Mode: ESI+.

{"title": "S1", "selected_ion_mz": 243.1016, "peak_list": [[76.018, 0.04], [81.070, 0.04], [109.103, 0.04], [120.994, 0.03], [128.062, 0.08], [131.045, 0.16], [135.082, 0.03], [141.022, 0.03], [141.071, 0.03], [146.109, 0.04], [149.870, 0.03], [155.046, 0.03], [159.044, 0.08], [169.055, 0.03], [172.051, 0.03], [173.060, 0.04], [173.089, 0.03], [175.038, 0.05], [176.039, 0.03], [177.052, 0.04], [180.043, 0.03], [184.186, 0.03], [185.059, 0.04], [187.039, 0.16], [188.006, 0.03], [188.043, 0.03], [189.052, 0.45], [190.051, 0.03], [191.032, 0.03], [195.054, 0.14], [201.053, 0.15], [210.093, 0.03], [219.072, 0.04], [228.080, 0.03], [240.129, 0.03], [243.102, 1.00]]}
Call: The ion is C15H15O3+. Elutes at 9.4 min.

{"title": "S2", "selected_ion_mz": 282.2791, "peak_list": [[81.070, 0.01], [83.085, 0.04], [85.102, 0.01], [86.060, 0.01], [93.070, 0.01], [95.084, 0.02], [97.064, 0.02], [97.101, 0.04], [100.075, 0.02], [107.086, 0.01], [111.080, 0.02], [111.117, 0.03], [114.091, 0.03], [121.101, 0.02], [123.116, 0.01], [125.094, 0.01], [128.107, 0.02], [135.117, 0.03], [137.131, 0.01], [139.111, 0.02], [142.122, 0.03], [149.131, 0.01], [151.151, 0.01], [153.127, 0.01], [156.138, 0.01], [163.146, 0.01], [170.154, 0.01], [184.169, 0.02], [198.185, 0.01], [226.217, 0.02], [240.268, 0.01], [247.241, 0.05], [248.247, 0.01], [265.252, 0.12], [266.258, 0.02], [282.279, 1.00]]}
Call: Likely formula C18H35NO ([M+H]+, ion C18H36NO+). Likely class: Fatty Acyls. Elutes at 9.4 min.
Assigned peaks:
- 81.070: C6H9+
- 83.085: C6H11+ (C12H25NO lost)
- 86.060: C4H8NO+ (C14H28 lost)
- 93.070: C7H9+ (C11H27NO lost)
- 95.084: C7H11+ (C11H25NO lost)
- 97.064: C6H9O+ (C12H27N lost)
- 97.101: C7H13+ (C11H23NO lost)
- 100.075: C5H10NO+ (C13H26 lost)
- 107.086: C8H11+ (C10H25NO lost)
- 111.080: C7H11O+ (C11H25N lost)
- 111.117: C8H15+ (C10H21NO lost)
- 114.091: C6H12NO+ (C12H24 lost)
- 121.101: C9H13+ (C9H23NO lost)
- 123.116: C9H15+ (C9H21NO lost)
- 128.107: C7H14NO+ (C11H22 lost)
- 135.117: C10H15+ (C8H21NO lost)
- 139.111: C9H15O+ (C9H21N lost)
- 142.122: C8H16NO+ (C10H20 lost)
- 149.131: C11H17+ (C7H19NO lost)
- 153.127: C10H17O+ (C8H19N lost)
- 156.138: C9H18NO+ (C9H18 lost)
- 170.154: C10H20NO+ (C8H16 lost)
- 184.169: C11H22NO+ (C7H14 lost)
- 198.185: C12H24NO+ (C6H12 lost)
- 226.217: C14H28NO+ (C4H8 lost)
- 240.268: C16H34N+ (C2H2O lost)
- 247.241: C18H31+ (H2O + NH3 lost)
- 265.252: C18H33O+ (NH3 lost)
- 282.279: C18H36NO+ (precursor)

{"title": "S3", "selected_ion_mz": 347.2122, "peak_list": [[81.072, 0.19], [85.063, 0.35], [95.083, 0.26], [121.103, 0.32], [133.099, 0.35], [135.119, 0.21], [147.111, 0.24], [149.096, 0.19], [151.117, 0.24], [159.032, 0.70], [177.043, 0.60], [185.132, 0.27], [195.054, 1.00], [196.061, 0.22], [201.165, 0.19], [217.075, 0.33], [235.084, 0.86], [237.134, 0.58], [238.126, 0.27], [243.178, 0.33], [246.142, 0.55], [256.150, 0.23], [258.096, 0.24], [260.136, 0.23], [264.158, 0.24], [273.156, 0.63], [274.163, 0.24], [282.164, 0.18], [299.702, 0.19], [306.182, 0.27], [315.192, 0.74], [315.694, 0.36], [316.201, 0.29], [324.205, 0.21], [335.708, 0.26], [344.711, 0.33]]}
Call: Losses from the precursor: C3H9NO2 to 256.150. Low-mass fragments fit 149.096 C10H13O+. Elutes at 9.4 min.

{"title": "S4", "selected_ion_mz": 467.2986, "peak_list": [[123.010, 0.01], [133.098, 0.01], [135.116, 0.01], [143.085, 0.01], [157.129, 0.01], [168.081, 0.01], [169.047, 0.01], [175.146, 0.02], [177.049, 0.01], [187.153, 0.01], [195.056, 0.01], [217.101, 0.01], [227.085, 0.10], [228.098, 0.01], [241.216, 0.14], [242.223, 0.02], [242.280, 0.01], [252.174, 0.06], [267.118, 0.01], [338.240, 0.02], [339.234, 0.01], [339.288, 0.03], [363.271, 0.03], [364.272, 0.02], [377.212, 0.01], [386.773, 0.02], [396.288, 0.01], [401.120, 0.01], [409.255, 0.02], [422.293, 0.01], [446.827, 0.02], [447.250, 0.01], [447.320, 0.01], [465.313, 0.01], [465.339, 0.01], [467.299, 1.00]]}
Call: Low-mass fragments fit 143.085 C11H11+, 135.116 C10H15+. Elutes at 9.4 min.

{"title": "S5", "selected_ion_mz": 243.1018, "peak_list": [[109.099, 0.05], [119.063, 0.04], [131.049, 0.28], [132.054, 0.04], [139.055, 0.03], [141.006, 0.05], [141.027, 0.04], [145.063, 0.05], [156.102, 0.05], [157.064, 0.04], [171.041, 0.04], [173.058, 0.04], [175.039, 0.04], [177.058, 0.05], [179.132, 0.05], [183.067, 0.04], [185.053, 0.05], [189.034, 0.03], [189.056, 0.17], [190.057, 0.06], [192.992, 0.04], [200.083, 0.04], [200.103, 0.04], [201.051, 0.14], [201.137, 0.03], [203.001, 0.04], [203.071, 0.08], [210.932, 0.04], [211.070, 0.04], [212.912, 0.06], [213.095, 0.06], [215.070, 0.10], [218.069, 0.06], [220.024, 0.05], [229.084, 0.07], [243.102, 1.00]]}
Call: Best ion formula, uncertain: C15H15O3+. Elutes at 9.4 min.

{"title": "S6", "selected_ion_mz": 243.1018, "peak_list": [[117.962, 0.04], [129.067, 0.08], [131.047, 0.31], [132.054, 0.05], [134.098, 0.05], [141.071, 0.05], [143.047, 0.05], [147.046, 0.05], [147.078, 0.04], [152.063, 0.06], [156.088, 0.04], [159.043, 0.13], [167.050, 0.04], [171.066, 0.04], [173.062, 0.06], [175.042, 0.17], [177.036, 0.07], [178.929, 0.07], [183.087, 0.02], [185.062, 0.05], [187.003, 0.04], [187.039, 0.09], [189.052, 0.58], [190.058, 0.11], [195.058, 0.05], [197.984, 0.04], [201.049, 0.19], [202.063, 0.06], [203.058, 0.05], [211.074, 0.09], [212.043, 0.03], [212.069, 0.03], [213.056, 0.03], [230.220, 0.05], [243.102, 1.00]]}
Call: The ion is C15H15O3+. This scan alone may not settle the call. Elutes at 9.4 min.

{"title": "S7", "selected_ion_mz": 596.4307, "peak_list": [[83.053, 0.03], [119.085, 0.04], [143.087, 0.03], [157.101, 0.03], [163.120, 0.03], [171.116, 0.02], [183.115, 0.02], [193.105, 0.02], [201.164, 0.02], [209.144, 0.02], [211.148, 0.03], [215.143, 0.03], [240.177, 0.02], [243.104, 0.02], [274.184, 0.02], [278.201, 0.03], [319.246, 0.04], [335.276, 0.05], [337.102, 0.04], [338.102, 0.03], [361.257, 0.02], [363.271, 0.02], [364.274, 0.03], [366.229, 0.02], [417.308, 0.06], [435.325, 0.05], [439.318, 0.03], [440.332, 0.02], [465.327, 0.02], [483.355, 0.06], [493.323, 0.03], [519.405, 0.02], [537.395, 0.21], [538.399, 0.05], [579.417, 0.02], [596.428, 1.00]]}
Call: Low-mass fragments fit 171.116 C13H15+, 157.101 C12H13+, 119.085 C9H11+. Elutes at 9.4 min.

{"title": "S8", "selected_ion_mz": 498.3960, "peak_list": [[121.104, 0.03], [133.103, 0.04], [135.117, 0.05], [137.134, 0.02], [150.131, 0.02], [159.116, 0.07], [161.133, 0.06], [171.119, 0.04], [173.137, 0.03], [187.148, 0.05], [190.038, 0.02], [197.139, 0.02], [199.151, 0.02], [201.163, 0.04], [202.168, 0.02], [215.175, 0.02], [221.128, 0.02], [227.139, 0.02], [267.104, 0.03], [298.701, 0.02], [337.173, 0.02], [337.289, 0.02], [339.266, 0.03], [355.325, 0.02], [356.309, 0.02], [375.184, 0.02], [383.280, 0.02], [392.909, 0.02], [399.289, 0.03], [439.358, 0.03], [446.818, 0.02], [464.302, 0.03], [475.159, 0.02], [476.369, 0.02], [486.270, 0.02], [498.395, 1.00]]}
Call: Best ion formula, uncertain: C32H52NO3+. This scan alone may not settle the call. Elutes at 9.4 min.

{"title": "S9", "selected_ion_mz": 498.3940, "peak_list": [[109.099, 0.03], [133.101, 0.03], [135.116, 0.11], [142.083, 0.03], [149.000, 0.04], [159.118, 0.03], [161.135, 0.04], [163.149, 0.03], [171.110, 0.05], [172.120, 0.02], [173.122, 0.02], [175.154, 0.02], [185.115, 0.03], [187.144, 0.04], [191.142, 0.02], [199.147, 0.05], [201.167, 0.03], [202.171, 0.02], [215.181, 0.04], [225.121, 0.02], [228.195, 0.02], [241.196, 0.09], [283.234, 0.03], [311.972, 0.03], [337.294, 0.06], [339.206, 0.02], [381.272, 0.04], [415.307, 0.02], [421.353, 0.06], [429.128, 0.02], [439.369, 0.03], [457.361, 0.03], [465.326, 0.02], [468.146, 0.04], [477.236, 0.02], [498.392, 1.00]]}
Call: Best ion formula, uncertain: C32H52NO3+. Elutes at 9.5 min.

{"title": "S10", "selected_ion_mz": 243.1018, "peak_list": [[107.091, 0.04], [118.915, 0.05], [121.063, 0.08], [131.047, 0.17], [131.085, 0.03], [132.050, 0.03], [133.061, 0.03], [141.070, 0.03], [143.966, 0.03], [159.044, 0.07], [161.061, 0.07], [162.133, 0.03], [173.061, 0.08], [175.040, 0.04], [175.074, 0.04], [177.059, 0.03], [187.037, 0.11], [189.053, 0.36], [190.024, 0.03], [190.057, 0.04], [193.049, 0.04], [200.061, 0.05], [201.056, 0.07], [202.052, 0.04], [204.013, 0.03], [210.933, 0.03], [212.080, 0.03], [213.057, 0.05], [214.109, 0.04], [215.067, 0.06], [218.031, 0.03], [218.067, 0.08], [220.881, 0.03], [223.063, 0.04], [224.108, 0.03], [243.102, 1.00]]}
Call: The ion is C15H15O3+. Elutes at 9.5 min.

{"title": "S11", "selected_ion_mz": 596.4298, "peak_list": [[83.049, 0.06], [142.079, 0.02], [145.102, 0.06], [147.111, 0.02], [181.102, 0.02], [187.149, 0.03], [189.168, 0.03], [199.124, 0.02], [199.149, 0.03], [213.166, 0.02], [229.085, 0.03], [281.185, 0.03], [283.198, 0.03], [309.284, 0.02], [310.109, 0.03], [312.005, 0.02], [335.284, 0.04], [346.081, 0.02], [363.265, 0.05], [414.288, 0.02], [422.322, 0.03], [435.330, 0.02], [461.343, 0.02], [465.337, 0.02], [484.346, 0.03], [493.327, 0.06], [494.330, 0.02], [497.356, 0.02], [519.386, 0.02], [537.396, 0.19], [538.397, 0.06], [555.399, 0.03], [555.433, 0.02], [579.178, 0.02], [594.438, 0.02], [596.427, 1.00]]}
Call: Best ion formula, uncertain: C37H58NO5+. Another ion of the same compound would help confirm this. Elutes at 9.5 min.

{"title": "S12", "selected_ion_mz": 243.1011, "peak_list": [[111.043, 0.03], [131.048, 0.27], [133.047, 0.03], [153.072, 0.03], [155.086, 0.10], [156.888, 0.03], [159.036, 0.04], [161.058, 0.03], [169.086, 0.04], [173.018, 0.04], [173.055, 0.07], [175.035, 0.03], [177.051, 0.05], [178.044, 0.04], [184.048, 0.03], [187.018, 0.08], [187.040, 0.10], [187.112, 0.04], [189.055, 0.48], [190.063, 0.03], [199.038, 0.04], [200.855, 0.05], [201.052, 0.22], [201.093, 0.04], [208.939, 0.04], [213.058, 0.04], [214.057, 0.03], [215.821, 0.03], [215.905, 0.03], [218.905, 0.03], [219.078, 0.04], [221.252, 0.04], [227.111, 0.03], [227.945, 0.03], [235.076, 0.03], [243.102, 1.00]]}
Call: The ion is C15H15O3+. Likely class: Coumarins and derivatives. Elutes at 9.5 min.
Ranked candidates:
- 0.30 Auraptenol, C=C(C)C(O)Cc1c(OC)ccc2ccc(=O)oc12 as [M+H-H2O]+
- 0.13 Micromarin F, COc1ccc2ccc(=O)oc2c1CC=C(C)CO as [M+H-H2O]+
- 0.04 7-methoxy-8-[(1Z,3E)-penta-1,3-dienyl]chromen-2-one, CC=CC=Cc1c(OC)ccc2ccc(=O)oc12 as [M+H]+
- 0.53 not listed
Assigned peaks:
- 131.048: C9H7O+ (C6H8O2 lost)
- 187.040: C11H7O3+ (C4H8 lost)
- 187.112: C13H15O+ (C2O2 lost)
- 189.055: C11H9O3+ (C4H6 lost)
- 243.102: C15H15O3+ (precursor)

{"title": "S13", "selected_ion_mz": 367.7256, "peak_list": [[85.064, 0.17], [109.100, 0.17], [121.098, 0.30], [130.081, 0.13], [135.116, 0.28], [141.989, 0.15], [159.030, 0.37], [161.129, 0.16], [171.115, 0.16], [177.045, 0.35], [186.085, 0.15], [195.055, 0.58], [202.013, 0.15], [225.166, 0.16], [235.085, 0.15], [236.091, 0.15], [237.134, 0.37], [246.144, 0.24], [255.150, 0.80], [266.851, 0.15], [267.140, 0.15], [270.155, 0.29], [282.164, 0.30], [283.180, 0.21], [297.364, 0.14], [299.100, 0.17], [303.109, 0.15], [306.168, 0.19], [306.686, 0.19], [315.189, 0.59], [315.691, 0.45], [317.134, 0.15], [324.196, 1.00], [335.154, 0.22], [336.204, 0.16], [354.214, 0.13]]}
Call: Low-mass fragments fit 161.129 C7H17N2O2+, 135.116 C10H15+. Elutes at 9.5 min.

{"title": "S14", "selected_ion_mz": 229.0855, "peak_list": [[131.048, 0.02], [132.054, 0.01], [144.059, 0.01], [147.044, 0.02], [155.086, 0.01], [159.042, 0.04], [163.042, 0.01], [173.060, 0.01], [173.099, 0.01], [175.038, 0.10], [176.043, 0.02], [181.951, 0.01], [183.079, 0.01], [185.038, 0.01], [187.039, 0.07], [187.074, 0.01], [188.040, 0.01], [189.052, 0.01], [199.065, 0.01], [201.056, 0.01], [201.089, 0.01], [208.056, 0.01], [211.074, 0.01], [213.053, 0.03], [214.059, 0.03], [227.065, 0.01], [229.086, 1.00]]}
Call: Likely formula C14H12O3 ([M+H]+, ion C14H13O3+). Likely class: Coumarins and derivatives. This scan alone may not settle the call. Elutes at 9.5 min.
Ranked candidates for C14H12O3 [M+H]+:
- 0.08 Seselin, CC1(C)C=Cc2c(ccc3ccc(=O)oc23)O1
- 0.07 angenomalin, C=C(C)C1Cc2c(ccc3ccc(=O)oc23)O1
- 0.85 not listed
Assigned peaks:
- 131.048: C9H7O+ (C5H6O2 lost)
- 147.044: C9H7O2+ (C5H6O lost)
- 155.086: C12H11+ (C2H2O3 lost)
- 173.060: C11H9O2+ (C3H4O lost)
- 175.038: C10H7O3+ (C4H6 lost)
- 187.039: C11H7O3+ (C3H6 lost)
- 211.074: C14H11O2+ (H2O lost)
- 213.053: C13H9O3+ (CH4 lost)
- 229.086: C14H13O3+ (precursor)

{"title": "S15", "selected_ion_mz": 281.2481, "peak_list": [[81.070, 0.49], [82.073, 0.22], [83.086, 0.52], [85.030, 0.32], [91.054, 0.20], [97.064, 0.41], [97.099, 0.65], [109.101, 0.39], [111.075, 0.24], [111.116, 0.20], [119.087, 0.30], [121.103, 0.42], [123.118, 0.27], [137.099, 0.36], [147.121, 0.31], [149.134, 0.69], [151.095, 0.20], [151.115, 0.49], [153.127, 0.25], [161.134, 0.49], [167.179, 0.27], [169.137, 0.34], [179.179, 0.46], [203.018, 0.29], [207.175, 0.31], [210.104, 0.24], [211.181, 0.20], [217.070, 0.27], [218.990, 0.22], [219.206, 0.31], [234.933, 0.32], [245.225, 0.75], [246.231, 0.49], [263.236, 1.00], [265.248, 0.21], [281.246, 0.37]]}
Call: Best ion formula, uncertain: C18H33O2+. Much of the strong signal is not assigned to this ion. Elutes at 9.6 min.

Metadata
Sample origin: Citrus sinensis
MS platform: maXis 4G
Study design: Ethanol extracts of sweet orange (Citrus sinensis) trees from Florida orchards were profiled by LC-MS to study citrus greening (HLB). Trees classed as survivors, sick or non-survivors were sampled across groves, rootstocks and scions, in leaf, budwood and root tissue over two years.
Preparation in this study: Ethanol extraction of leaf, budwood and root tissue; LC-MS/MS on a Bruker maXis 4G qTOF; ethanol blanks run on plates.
Health: Survivor
Genotype: rootstock Sour Orange
Material: Roots
Setting: orchard grove
Strain: Parson Brown scion
Extract: ethanol
Disease rating: 1.5
Data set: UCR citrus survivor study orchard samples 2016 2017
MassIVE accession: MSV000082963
